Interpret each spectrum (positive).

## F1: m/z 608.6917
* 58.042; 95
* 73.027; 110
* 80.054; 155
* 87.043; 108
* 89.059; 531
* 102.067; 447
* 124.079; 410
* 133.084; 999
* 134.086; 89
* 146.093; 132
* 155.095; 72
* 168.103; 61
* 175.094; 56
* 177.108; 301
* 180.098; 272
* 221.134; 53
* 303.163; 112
Fragments with one fitting formula: 89.059 C4H9O2+, 87.043 C4H7O2+, 73.027 C3H5O2+. Formula: undetermined. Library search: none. Retention time: 263 s.

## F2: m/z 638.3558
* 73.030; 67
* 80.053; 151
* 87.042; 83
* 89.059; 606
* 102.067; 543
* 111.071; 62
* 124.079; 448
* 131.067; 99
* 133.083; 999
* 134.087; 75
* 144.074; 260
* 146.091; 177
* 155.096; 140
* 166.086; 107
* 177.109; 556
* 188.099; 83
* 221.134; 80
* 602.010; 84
Fragments with one fitting formula: 89.059 C4H9O2+, 87.042 C4H7O2+, 73.030 C3H5O2+. Formula: undetermined. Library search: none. Retention time: 264 s.

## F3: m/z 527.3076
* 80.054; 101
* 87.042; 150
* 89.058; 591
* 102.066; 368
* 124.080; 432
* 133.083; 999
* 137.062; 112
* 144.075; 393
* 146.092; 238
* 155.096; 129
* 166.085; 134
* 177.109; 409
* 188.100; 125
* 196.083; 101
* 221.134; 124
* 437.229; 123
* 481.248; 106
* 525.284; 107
Fragments with one fitting formula: 89.058 C4H9O2+, 87.042 C4H7O2+. Formula: undetermined. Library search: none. Retention time: 268 s.

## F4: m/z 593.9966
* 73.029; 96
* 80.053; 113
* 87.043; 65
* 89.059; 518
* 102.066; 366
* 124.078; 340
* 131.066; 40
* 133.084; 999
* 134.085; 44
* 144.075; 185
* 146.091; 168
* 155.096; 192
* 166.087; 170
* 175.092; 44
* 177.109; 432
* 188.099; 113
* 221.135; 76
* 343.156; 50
Fragments with one fitting formula: 89.059 C4H9O2+, 87.043 C4H7O2+, 73.029 C3H5O2+. Formula: undetermined. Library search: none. Retention time: 260 s.

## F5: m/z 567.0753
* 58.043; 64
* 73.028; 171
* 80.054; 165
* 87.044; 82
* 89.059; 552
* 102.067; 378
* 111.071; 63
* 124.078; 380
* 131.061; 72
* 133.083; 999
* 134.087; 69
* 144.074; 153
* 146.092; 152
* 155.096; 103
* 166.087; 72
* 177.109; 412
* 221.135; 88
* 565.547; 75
Fragments with one fitting formula: 89.059 C4H9O2+, 87.044 C4H7O2+, 73.028 C3H5O2+. Formula: undetermined. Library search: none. Retention time: 271 s.

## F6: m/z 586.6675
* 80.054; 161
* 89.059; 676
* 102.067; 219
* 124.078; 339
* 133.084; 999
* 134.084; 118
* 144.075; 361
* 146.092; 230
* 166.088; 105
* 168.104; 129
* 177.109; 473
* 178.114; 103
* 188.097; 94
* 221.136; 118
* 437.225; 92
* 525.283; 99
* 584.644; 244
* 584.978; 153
Fragments with one fitting formula: 89.059 C4H9O2+. Formula: undetermined. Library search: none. Retention time: 260 s.

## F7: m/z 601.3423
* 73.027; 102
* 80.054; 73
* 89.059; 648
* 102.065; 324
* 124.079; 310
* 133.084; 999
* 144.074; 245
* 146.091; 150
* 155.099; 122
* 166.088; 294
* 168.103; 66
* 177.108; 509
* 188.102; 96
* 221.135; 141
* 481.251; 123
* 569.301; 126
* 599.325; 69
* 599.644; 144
Fragments with one fitting formula: 89.059 C4H9O2+, 73.027 C3H5O2+. Formula: undetermined. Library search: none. Retention time: 261 s.

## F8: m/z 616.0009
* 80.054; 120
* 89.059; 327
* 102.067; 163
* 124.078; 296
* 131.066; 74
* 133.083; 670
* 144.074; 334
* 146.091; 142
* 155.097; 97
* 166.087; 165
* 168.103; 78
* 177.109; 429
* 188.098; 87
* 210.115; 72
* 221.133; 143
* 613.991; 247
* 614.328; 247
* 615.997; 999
Fragments with one fitting formula: 89.059 C4H9O2+. Formula: undetermined. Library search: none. Retention time: 262 s.

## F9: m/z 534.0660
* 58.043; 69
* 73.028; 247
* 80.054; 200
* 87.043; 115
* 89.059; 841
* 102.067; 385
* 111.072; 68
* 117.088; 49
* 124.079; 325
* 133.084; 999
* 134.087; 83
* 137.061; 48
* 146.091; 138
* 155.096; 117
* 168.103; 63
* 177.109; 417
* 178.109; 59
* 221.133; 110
Fragments with one fitting formula: 89.059 C4H9O2+, 87.043 C4H7O2+, 73.028 C3H5O2+. Formula: undetermined. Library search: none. Retention time: 269 s.

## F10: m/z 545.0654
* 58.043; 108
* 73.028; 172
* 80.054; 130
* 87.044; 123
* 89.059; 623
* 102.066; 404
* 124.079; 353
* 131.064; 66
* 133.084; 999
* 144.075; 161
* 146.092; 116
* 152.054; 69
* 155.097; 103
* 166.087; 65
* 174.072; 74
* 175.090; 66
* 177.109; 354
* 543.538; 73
Fragments with one fitting formula: 89.059 C4H9O2+, 87.044 C4H7O2+, 73.028 C3H5O2+. Formula: undetermined. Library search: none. Retention time: 270 s.

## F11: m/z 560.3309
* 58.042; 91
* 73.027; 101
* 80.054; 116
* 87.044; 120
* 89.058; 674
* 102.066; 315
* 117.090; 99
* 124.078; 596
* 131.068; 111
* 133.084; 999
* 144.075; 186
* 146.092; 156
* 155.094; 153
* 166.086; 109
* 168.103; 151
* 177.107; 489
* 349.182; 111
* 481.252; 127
Fragments with one fitting formula: 89.058 C4H9O2+, 87.044 C4H7O2+, 73.027 C3H5O2+. Formula: undetermined. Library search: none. Retention time: 272 s.

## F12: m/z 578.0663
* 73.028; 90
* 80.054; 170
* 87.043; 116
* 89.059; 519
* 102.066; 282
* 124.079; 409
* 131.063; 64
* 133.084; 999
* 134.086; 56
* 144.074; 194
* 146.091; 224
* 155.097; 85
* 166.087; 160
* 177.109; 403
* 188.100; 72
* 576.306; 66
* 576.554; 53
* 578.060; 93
Fragments with one fitting formula: 89.059 C4H9O2+, 87.043 C4H7O2+, 73.028 C3H5O2+. Formula: undetermined. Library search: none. Retention time: 272 s.

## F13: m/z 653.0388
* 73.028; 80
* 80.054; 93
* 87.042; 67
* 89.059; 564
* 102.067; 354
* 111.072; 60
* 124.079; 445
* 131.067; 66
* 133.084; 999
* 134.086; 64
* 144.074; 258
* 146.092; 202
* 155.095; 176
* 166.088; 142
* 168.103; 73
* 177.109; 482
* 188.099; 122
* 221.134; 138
Fragments with one fitting formula: 89.059 C4H9O2+, 73.028 C3H5O2+. Formula: undetermined. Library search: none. Retention time: 265 s.

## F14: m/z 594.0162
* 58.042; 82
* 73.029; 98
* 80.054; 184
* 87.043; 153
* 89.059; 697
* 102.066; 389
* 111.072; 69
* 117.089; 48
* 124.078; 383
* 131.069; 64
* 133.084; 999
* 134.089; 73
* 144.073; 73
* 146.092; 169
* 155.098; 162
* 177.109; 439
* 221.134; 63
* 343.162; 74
Fragments with one fitting formula: 89.059 C4H9O2+, 87.043 C4H7O2+, 73.029 C3H5O2+. Formula: undetermined. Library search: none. Retention time: 261 s.

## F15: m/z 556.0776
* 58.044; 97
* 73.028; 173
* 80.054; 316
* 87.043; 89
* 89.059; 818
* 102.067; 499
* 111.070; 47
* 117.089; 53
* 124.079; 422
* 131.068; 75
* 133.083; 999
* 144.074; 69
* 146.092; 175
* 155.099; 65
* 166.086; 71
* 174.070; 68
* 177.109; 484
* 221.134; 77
Fragments with one fitting formula: 89.059 C4H9O2+, 87.043 C4H7O2+, 73.028 C3H5O2+. Formula: undetermined. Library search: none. Retention time: 271 s.

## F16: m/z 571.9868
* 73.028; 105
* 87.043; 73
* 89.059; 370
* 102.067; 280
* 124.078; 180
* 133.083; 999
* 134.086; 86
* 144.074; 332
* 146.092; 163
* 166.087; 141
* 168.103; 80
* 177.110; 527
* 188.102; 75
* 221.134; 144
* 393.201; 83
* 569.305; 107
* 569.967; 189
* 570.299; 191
Fragments with one fitting formula: 89.059 C4H9O2+, 87.043 C4H7O2+, 73.028 C3H5O2+. Formula: undetermined. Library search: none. Retention time: 258 s.

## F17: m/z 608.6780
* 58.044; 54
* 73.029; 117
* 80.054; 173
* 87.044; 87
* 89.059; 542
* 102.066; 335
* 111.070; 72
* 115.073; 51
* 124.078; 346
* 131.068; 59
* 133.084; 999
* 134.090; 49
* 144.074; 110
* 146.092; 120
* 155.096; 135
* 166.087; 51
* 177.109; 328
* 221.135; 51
Fragments with one fitting formula: 89.059 C4H9O2+, 87.044 C4H7O2+, 73.029 C3H5O2+. Formula: undetermined. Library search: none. Retention time: 262 s.

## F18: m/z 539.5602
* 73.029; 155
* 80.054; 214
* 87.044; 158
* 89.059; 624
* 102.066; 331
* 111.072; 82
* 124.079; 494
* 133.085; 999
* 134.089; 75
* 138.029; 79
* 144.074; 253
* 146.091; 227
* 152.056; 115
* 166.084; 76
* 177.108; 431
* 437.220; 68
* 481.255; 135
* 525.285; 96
Fragments with one fitting formula: 89.059 C4H9O2+, 87.044 C4H7O2+, 73.029 C3H5O2+. Formula: undetermined. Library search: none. Retention time: 270 s.

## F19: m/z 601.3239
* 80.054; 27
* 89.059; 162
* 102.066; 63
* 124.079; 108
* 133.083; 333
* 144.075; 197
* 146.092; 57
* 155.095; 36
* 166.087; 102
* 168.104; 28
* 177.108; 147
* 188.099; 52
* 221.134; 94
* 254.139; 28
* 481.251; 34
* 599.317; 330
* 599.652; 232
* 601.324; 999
Fragments with one fitting formula: 89.059 C4H9O2+. Formula: undetermined. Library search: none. Retention time: 260 s.

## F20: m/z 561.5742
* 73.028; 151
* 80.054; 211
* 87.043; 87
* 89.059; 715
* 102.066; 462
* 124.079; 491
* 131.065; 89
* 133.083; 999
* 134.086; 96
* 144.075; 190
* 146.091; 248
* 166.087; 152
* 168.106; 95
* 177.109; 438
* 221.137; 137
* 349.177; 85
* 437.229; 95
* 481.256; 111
Fragments with one fitting formula: 89.059 C4H9O2+, 87.043 C4H7O2+, 73.028 C3H5O2+. Formula: undetermined. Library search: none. Retention time: 271 s.

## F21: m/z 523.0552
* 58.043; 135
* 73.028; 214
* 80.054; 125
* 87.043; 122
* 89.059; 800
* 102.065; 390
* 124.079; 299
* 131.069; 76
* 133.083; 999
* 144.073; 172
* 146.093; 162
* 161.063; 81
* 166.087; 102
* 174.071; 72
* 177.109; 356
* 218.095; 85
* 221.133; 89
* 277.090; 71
Fragments with one fitting formula: 89.059 C4H9O2+, 87.043 C4H7O2+, 73.028 C3H5O2+. Formula: undetermined. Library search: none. Retention time: 268 s.

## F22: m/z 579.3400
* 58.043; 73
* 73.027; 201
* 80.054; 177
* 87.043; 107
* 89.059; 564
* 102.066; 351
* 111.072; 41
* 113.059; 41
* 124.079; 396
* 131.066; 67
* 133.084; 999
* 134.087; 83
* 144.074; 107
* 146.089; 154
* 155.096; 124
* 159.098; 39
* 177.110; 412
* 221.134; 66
Fragments with one fitting formula: 89.059 C4H9O2+, 87.043 C4H7O2+, 73.027 C3H5O2+. Formula: undetermined. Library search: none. Retention time: 259 s.

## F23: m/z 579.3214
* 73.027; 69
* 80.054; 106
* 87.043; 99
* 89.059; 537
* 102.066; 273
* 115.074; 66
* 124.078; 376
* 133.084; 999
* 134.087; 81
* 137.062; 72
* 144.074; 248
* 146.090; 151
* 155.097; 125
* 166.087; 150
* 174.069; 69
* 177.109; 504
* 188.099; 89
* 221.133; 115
Fragments with one fitting formula: 89.059 C4H9O2+, 87.043 C4H7O2+, 73.027 C3H5O2+. Formula: undetermined. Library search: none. Retention time: 259 s.

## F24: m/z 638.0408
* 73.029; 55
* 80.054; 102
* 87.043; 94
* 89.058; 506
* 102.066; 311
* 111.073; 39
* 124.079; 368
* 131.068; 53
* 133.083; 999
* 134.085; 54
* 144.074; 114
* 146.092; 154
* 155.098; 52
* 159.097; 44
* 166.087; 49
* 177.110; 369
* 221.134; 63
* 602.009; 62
Fragments with one fitting formula: 89.058 C4H9O2+, 87.043 C4H7O2+, 73.029 C3H5O2+. Formula: undetermined. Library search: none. Retention time: 264 s.

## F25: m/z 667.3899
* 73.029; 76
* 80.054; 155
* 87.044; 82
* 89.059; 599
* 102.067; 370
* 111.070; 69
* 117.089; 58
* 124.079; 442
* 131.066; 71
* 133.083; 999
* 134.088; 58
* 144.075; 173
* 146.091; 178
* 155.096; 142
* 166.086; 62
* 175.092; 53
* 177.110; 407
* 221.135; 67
Fragments with one fitting formula: 89.059 C4H9O2+, 87.044 C4H7O2+, 73.029 C3H5O2+. Formula: undetermined. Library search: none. Retention time: 266 s.

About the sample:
Organism or sample type: Homo sapiens
MS platform: impact
Study design: Metabolomics of intestinal biopsies from people with inflammatory bowel disease (IBD), sampled at several time points. Runs include blanks, solvent tests, standard mixes and a pooled QC alongside the biopsy samples.
Sample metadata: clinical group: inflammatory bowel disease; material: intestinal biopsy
